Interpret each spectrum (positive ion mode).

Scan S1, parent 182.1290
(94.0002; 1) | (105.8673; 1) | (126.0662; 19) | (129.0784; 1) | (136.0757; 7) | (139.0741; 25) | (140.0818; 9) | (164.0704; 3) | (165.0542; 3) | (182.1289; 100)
Ion C9H16N3O+, likely [M+H]+ of C9H15N3O; structure open. (p = 0.86). RT = 2.6 min.
Peak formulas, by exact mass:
182.1289 precursor
140.0818 C6H10N3O+
139.0741 C6H9N3O+•
136.0757 C8H10NO+
126.0662 C5H8N3O+

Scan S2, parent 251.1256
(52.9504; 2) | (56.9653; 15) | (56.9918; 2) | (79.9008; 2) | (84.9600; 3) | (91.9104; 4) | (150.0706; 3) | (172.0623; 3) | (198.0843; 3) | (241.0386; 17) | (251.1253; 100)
Best ion formula, uncertain: C12H20NaO4+. This scan alone may not settle the call. RT = 2.6 min

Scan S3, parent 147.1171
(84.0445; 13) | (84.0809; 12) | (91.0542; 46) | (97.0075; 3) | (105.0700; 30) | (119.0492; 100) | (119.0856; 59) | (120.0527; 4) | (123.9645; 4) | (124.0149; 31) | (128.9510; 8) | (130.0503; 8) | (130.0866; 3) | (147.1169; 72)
Losses from the precursor: C2H4 to 119.0856, C3H6 to 105.0700, C4H8 to 91.0542. Small ions: 119.0856 C9H11+, 105.0700 C8H9+, 91.0542 C7H7+. Often a marker: 91.0542 (benzyl or tropylium); isomers are possible. No formula scored well. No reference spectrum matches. RT = 2.6 min

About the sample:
Organism or sample type: Mus musculus
Acquired on: Q Exactive
Preparation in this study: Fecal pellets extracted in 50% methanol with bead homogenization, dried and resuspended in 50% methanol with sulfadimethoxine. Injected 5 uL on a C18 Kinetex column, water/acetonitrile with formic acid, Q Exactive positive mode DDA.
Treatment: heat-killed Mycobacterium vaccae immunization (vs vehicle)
Material: feces
Strain: C57BL/6N
Method: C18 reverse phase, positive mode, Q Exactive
Social defeat: SD
Latitude and longitude as deposited: 40.10 N, 107.25 W
Setting: normal light:dark cycle
Time: day -1
Study: ONR Primary - Stool
